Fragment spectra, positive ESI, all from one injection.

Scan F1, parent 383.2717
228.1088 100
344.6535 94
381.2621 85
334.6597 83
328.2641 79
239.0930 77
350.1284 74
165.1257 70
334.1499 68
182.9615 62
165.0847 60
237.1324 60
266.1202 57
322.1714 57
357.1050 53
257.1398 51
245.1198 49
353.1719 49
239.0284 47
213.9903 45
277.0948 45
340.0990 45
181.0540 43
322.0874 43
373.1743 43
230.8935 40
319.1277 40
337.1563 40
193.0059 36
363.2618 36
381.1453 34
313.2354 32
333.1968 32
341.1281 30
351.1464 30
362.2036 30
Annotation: Best ion formula, uncertain: C20H40NaO5+. This ion alone may not settle the call. Elutes at 5.7 min.

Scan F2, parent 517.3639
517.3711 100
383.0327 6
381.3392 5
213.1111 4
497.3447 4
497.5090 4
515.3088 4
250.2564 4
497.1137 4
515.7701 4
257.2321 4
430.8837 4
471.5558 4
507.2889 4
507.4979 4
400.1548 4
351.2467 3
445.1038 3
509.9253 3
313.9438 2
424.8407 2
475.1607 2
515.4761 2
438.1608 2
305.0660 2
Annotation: Best ion formula, uncertain: C26H54NaO8+. This ion alone may not settle the call. Elutes at 6.6 min.

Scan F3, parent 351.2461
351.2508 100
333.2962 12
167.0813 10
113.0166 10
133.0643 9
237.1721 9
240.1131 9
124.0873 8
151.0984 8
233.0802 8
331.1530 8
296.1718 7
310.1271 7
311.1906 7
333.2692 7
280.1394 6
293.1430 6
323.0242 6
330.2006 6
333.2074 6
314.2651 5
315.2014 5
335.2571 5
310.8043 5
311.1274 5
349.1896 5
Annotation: Best ion formula, uncertain: C19H36NaO4+. This ion alone may not settle the call. Elutes at 6.7 min.

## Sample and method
Sample origin: Homo sapiens
Instrument: maXis
Preparation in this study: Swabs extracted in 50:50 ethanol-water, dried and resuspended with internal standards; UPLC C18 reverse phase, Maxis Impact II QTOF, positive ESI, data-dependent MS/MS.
Sample: clinical group: healthy; time: Week 4; method: reverse phase C18, positive ESI, Maxis Impact II; material: skin swab, upper back
Dataset: Lululemon clothes study
MassIVE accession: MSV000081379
